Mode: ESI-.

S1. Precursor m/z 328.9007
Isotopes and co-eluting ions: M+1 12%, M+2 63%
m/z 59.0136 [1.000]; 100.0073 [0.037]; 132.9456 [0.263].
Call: Likely salt cluster ion: C4H9O8ClPK2-. RT = 4.0 min

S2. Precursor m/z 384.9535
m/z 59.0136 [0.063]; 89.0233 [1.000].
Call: Small ions: 89.0233 C3H5O3-, 59.0136 C2H3O2-. Formula: undetermined. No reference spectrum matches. RT = 4.0 min

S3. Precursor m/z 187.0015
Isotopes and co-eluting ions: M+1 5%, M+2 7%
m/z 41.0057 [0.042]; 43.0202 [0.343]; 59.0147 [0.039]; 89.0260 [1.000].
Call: Best ion formula, uncertain: C8H4NaO4-. This ion alone may not settle the call. Some main peaks are unassigned, so the spectrum may be mixed. RT = 4.0 min

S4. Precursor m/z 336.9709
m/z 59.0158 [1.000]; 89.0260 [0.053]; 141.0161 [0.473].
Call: Likely salt cluster ion: C8H12O8NaK2-. RT = 4.0 min

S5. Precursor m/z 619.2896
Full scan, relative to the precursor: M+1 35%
m/z 59.0147 [0.028]; 152.9990 [0.108]; 156.9910 [0.780] "C2H6O6P-"; 158.9938 [0.112]; 241.0103 [0.038] "C6H10O8P-"; 254.9670 [0.038]; 303.2324 [0.067] "C20H31O2-"; 315.0460 [0.070]; 439.2238 [0.047] "C23H36O6P- (C6H12O6 lost)"; 619.2885 [1.000] "C29H48O12P- (precursor)".
Call: Likely the lipid LPI 20:4 (C29H49O12P, [M-H]-). This scan alone may not settle the call. RT = 4.0 min

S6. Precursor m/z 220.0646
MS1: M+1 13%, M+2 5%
m/z 59.0136 [1.000] "C2H3O2- (C6H11NO2S lost)"; 91.0218 [0.188] "C3H7OS- (C5H7NO3 lost)".
Call: C8H14NO4S-; most likely C8H15NO4S as [M-H]-. No structure assigned. RT = 4.0 min

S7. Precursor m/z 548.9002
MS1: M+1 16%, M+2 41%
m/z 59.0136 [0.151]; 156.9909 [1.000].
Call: Likely salt cluster ion: C6H8O14F6P2Na3-. RT = 4.0 min

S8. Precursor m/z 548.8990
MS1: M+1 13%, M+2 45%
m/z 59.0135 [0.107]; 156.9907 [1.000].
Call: Likely salt cluster ion: C6H8O14F6P2Na3-. RT = 4.1 min

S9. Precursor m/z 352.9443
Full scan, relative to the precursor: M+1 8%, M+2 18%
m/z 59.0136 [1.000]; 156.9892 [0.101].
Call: Likely salt cluster ion: C6H12O10PK2-. RT = 4.1 min

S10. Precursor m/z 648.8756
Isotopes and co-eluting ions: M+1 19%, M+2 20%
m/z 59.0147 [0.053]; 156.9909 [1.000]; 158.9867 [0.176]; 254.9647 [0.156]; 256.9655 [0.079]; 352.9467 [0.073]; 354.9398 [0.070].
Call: Likely salt cluster ion: C11H13O18Na6K2-. RT = 4.1 min

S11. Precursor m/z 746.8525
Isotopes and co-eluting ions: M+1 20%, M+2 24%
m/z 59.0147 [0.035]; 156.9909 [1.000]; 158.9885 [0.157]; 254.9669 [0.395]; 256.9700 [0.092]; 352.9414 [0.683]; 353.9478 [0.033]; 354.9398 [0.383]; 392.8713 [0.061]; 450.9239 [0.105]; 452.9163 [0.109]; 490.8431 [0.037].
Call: Likely salt cluster ion: C11H16O22PNa6K2-. RT = 4.1 min

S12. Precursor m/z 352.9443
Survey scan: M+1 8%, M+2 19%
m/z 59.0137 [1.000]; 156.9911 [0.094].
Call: Likely salt cluster ion: C6H12O10PK2-. RT = 4.1 min

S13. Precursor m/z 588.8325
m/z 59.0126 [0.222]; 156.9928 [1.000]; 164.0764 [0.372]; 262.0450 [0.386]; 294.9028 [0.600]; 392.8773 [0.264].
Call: Likely salt cluster ion: C8H7O14ClF3Na4K2-. RT = 4.1 min

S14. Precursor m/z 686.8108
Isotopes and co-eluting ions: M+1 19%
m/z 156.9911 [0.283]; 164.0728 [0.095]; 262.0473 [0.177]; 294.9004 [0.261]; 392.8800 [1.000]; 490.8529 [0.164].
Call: Likely inorganic or metal-containing ion. This scan alone may not settle the call. RT = 4.1 min

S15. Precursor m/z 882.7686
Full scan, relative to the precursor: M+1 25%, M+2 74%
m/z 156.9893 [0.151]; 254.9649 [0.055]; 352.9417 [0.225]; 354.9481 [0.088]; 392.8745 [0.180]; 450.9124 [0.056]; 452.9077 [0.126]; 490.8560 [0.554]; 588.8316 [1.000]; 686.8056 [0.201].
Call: Likely salt cluster ion: C12H12O24ClNa10K2-. RT = 4.1 min

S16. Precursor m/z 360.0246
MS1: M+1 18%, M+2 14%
m/z 59.0126 [0.039]; 72.0107 [0.037]; 103.0584 [0.035]; 147.0446 [0.264] "C9H7O2-"; 164.0710 [1.000] "C9H10NO2- (C8H5BrO lost)"; 241.0389 [0.047].
Call: Best ion formula, uncertain: C17H15BrNO3-. RT = 4.1 min.
Candidates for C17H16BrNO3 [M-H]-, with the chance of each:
  2-[[2-(3-bromophenyl)acetyl]amino]-3-phenylpropanoic acid, O=C(Cc1cccc(Br)c1)NC(Cc1ccccc1)C(=O)O, p=0.11
  O=C(Cc1ccccc1Br)NC(Cc1ccccc1)C(=O)O (in silico), p=0.05
  2-[[2-(4-bromophenyl)acetyl]amino]-3-phenylpropanoic acid, O=C(Cc1ccc(Br)cc1)NC(Cc1ccccc1)C(=O)O, p=0.03
  not listed, p=0.81

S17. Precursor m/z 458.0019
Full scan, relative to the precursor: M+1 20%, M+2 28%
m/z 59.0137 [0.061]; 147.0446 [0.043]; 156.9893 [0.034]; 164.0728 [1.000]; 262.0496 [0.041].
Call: Small ions: 59.0137 C2H3O2-. Formula: undetermined. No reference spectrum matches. RT = 4.1 min

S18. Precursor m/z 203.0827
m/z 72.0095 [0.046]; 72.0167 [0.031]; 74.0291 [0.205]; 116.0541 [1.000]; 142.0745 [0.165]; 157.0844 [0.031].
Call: Ion formula C11H11N2O2-; adduct and structure open. This scan alone may not settle the call. Some main peaks are unassigned, so the spectrum may be mixed. RT = 4.1 min

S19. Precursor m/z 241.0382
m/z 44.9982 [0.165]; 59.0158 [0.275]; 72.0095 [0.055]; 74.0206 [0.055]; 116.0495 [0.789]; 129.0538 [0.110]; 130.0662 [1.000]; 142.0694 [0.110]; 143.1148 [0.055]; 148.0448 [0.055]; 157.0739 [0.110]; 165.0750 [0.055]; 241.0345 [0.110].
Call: Formula candidates: C10H10ClN2O3- (score 0.60, explains 51%). If right, neutral C10H11ClN2O3, [M-H]-. Assuming C10H10ClN2O3-: fragment formulas: 130.0662 C9H8N-, 116.0495 C8H6N-, 72.0095 C2H2NO2-, 44.9982 CHO2-. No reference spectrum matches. RT = 4.1 min

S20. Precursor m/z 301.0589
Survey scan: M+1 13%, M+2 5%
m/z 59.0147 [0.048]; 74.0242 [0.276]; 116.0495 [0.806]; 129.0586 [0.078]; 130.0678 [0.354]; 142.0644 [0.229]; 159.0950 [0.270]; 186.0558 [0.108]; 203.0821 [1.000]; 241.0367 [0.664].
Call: Mass differences fit C2H4O2 to 241.0367, H3PO4 to 203.0821. Formula candidates: C11H14N2O6P- (score 0.72, explains 79%). If right, neutral C11H15N2O6P, [M-H]-. Assuming C11H14N2O6P-: assigned ions: 241.0367 C9H10N2O4P-, 203.0821 C11H11N2O2-, 116.0495 C8H6N-, 74.0242 C2H4NO2-, 59.0147 C2H3O2-. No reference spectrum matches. RT = 4.1 min

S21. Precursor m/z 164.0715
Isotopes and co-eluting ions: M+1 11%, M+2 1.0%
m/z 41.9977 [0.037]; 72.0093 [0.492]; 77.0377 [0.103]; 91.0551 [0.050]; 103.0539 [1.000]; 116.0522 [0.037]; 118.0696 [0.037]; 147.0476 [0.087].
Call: Ion formula C9H10NO2-; adduct and structure open. This scan alone may not settle the call. RT = 4.2 min

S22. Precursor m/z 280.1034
m/z 58.0289 [0.040] "C2H4NO-"; 59.0135 [1.000] "C2H3O2-"; 71.0112 [0.096]; 72.0129 [0.033]; 83.0124 [0.061]; 89.0258 [0.194]; 100.0394 [0.427] "C4H6NO2- (C6H12O6 lost)"; 101.0256 [0.166]; 103.0553 [0.159] "C8H7- (C2H11NO8 lost)"; 119.0350 [0.221] "C4H7O4- (C6H11NO4 lost)"; 147.0476 [0.317]; 164.0759 [0.264].
Call: C10H18NO8-; most likely C10H19NO8 as [M-H]-. No structure assigned. RT = 4.2 min.
Candidates, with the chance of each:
  N-(3,4,5,6,7,8-hexahydroxy-1-oxooctan-2-yl)acetamide, CC(=O)NC(C=O)C(O)C(O)C(O)C(O)C(O)CO as [M-H]-, p=0.28
  N-Acetyl-D-Mannosamine, CC(=O)NC(C=O)C(O)C(O)C(O)CO as [M+CH3COO]-, p=0.09
  O=CC(NC(=O)CC(O)CO)C(O)C(O)C(O)CO as [M-H]- (in silico), p=0.04
  not listed, p=0.59

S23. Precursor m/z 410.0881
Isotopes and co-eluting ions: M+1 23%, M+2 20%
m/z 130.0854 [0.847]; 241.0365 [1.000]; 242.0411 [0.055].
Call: Formula: undetermined. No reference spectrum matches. RT = 4.2 min

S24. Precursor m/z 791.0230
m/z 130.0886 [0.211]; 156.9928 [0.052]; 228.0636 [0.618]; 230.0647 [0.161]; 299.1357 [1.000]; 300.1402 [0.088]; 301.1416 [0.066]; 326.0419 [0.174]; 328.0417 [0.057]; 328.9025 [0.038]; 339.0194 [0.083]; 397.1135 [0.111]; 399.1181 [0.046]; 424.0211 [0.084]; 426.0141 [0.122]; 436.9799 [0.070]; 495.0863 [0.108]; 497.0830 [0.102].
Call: Best ion formula, uncertain: C32H23O20S2-. RT = 4.2 min

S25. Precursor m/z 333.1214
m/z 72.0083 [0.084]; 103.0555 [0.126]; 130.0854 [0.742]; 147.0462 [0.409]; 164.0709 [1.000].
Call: Small ions: 103.0555 C8H7-, 72.0083 C2H2NO2-. Formula: undetermined. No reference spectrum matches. RT = 4.3 min

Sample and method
Species: Homo sapiens
Instrument: ABI Sciex 6600 TripleTOF
Preparation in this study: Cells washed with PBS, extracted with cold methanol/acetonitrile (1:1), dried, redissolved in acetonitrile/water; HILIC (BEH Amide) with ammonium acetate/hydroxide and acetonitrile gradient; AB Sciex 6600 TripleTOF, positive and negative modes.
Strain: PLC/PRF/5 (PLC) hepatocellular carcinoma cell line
Material: Cultured cells
Genotype: circLARP2 knockout
This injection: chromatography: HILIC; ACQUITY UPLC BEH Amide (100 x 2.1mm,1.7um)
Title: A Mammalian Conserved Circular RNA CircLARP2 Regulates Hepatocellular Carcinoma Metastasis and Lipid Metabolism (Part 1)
